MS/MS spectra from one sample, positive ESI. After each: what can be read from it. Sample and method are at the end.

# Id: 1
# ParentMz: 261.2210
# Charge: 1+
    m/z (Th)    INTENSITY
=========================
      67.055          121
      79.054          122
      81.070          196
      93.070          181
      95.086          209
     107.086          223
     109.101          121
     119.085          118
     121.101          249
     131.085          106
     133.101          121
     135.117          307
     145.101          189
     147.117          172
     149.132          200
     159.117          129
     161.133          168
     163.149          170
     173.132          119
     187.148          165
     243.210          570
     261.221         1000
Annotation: A weak lead: FA 18:3, C18H30O2, [M+H-H2O]+. RT 7.5 min.
Annotated peaks: 67.055 C5H7+ | 79.054 C6H7+ | 81.070 C6H9+ | 93.070 C7H9+ | 95.086 C7H11+ | 107.086 C8H11+ | 109.101 C8H13+ | 119.085 C9H11+ | 121.101 C9H13+ | 131.085 C10H11+ | 133.101 C10H13+ | 135.117 C10H15+ | 145.101 C11H13+ | 147.117 C11H15+ | 149.132 C11H17+ | 159.117 C12H15+ | 161.133 C12H17+ | 163.149 C12H19+ (loss of C6H10O) | 173.132 C13H17+ (loss of C5H12O) | 187.148 C14H19+ (loss of C4H10O) | 243.210 C18H27+ (loss of H2O) | 261.221 C18H29O+ (precursor)

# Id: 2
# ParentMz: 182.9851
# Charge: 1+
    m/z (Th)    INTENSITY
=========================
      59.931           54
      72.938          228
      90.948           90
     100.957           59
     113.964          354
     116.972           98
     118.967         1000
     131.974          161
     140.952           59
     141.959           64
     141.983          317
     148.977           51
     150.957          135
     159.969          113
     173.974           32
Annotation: Likely inorganic or metal-containing ion. RT 7.3 min.

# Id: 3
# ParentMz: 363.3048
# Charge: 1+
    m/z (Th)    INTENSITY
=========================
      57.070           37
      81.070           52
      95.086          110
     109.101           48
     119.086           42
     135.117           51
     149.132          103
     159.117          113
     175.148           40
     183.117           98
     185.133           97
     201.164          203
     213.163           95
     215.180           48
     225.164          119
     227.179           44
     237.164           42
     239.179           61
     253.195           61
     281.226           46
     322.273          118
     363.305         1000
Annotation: Tentative composition C27H39+. A better scan would help confirm this. RT 7.3 min.
Annotated peaks: 57.070 C4H9+ | 81.070 C6H9+ | 95.086 C7H11+ | 109.101 C8H13+ | 119.086 C9H11+ | 135.117 C10H15+ | 149.132 C11H17+ | 159.117 C12H15+ | 175.148 C13H19+ | 183.117 C14H15+ | 185.133 C14H17+ | 201.164 C15H21+ | 213.163 C16H21+ | 215.180 C16H23+ | 225.164 C17H21+ | 227.179 C17H23+ | 237.164 C18H21+ | 239.179 C18H23+ | 253.195 C19H25+ | 281.226 C21H29+ (loss of C6H10) | 363.305 C27H39+ (precursor)

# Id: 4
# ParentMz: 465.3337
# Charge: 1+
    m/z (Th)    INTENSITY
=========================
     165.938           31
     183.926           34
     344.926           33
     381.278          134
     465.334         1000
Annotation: Tentative composition C29H46NaO3+. RT 7.6 min.
Candidates for C29H46O3 [M+Na]+, with the chance of each: Testosterone decanoate, CCCCCCCCCC(=O)OC1CCC2C3CCC4=CC(=O)CCC4(C)C3CCC12C: 0.31 | not listed: 0.69
Annotated peaks: 381.278 C26H37O2+ (loss of C3H9NaO) | 465.334 C29H46NaO3+ (precursor)

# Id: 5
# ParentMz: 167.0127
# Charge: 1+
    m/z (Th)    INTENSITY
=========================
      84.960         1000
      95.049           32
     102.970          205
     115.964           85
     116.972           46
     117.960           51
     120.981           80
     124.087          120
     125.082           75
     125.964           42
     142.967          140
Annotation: Likely inorganic or metal-containing ion. RT 7.6 min.

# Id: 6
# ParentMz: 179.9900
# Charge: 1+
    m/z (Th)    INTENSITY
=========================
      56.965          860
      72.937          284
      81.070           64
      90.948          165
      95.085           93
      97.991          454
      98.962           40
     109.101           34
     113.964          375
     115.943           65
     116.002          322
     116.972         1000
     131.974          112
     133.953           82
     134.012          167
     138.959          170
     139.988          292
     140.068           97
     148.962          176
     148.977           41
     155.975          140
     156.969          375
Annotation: Likely inorganic or metal-containing ion. RT 7.2 min.

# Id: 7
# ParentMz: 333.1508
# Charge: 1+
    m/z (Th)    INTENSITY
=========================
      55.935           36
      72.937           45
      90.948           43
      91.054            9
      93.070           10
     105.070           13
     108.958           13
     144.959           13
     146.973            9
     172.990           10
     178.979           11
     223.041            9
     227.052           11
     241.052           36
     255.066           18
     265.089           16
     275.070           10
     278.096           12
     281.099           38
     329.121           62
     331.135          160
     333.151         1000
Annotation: Likely iron adduct ion: FeC18H29O2+. RT 7.5 min.

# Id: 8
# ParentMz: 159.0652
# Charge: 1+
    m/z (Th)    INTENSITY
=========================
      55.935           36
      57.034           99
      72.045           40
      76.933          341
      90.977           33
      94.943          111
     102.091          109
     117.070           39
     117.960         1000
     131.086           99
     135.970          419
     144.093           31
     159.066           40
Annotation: Likely inorganic or metal-containing ion. A better scan would help confirm this. RT 7.4 min.

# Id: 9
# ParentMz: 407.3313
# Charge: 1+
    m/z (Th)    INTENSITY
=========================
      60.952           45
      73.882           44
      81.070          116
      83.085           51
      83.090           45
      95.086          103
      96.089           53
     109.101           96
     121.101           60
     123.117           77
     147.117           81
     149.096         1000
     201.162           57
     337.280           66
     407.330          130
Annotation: Tentative composition C29H43O+. A better scan would help confirm this. RT 7.6 min.
Annotated peaks: 81.070 C6H9+ | 83.085 C6H11+ | 95.086 C7H11+ | 109.101 C8H13+ | 121.101 C9H13+ | 123.117 C9H15+ | 147.117 C11H15+ | 149.096 C10H13O+ | 407.330 C29H43O+ (precursor)

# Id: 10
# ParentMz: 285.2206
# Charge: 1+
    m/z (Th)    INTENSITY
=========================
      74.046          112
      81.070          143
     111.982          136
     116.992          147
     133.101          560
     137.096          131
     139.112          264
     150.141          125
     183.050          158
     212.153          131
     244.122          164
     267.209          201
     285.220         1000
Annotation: Tentative composition C20H29O+. RT 7.3 min.
Annotated peaks: 81.070 C6H9+ | 133.101 C10H13+ | 137.096 C9H13O+ | 139.112 C9H15O+ | 285.220 C20H29O+ (precursor)

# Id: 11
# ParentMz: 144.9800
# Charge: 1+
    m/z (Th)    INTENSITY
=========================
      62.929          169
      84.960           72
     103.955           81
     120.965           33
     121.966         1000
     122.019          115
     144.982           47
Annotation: Likely inorganic or metal-containing ion. RT 7.4 min.

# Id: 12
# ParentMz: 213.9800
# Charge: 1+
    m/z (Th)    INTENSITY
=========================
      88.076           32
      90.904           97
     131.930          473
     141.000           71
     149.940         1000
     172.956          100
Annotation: Likely inorganic or metal-containing ion. RT 7.5 min.

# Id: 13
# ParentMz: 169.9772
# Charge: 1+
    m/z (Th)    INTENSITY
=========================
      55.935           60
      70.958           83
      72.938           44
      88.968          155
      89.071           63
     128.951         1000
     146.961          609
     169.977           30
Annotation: Likely inorganic or metal-containing ion. RT 7.3 min.

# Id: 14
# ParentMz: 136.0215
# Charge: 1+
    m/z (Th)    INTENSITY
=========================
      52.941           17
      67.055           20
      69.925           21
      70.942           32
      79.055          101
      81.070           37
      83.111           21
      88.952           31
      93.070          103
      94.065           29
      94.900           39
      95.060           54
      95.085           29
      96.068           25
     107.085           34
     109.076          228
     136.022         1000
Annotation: Tentative composition C7H6NS+. RT 7.6 min.

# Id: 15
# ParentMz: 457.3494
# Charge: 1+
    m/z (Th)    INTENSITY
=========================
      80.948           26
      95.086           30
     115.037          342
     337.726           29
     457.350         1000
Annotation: Tentative composition C24H50NaO6+. This ion alone may not settle the call. RT 7.6 min.
Annotated peaks: 95.086 C7H11+ | 115.037 C3H8NaO3+ | 457.350 C24H50NaO6+ (precursor)

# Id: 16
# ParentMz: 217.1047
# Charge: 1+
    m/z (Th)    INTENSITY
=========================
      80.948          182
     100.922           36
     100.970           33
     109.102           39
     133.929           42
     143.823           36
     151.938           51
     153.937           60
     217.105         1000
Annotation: Likely inorganic or metal-containing ion. A better scan would help confirm this. RT 7.4 min.

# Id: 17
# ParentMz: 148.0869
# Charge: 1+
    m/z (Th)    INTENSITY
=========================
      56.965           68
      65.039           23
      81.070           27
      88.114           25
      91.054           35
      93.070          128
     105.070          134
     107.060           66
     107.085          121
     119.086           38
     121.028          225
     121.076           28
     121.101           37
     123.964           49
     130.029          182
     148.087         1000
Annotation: Tentative composition C8H10N3+. RT 7.4 min.

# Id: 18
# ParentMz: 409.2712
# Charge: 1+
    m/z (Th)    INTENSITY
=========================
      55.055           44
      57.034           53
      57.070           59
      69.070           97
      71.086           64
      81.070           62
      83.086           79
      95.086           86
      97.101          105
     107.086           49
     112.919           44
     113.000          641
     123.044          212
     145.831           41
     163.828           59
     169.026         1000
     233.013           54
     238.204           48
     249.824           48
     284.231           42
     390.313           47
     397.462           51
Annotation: Ion C20H42O6P+, likely [M+H]+ of C20H41O6P; structure open. RT 7.5 min.
Candidates for C20H41O6P [M+H]+, with the chance of each: CCCCCCCCCCCCCCCC1OCC(COP(=O)(O)OC)O1 (in silico): 0.19 | not listed: 0.81
Annotated peaks: 55.055 C4H7+ | 57.034 C3H5O+ | 57.070 C4H9+ | 69.070 C5H9+ | 71.086 C5H11+ | 81.070 C6H9+ | 83.086 C6H11+ | 95.086 C7H11+ | 97.101 C7H13+ | 107.086 C8H11+ | 113.000 CH6O4P+ | 123.044 C7H7O2+ | 169.026 C4H10O5P+

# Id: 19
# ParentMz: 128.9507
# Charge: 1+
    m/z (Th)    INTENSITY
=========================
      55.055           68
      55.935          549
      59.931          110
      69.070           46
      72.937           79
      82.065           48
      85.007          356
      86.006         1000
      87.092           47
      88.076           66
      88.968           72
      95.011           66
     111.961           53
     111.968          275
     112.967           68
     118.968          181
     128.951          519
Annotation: Likely inorganic or metal-containing ion. A better scan would help confirm this. RT 7.5 min.

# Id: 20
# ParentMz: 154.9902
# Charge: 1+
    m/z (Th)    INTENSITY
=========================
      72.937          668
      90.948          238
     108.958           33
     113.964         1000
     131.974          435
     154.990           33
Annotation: Likely inorganic or metal-containing ion. RT 7.3 min.

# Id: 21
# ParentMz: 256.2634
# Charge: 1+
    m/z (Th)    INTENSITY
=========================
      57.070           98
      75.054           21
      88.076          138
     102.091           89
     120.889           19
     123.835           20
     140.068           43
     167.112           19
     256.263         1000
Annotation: Likely Palmitamide, CCCCCCCCCCCCCCCC(N)=O or a close isomer (C16H33NO, [M+H]+). RT 7.6 min.
Candidates for C16H33NO [M+H]+, with the chance of each: Palmitamide, CCCCCCCCCCCCCCCC(N)=O: 0.90 | not listed: 0.10
Annotated peaks: 57.070 C4H9+ | 88.076 C4H10NO+ | 102.091 C5H12NO+ | 256.263 C16H34NO+ (precursor)

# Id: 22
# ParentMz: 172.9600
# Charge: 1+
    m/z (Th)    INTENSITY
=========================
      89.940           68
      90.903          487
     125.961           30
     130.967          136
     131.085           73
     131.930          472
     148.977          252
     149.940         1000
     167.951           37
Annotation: Likely inorganic or metal-containing ion. RT 7.4 min.

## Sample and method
Species: Mus musculus
Mass spectrometer: Q Exactive
Preparation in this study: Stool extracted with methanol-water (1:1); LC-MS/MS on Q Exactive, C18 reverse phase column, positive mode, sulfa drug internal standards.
This injection: material: stool; latitude and longitude as deposited: 42.06 N, 87.67 W; treatment: MV; extract: methanol-water (1:1); method: C18 reverse phase, positive mode, Q Exactive; strain: C57BL/6N; time: surgery; sleep: ad libitum
Title: ONR Primary - Stool
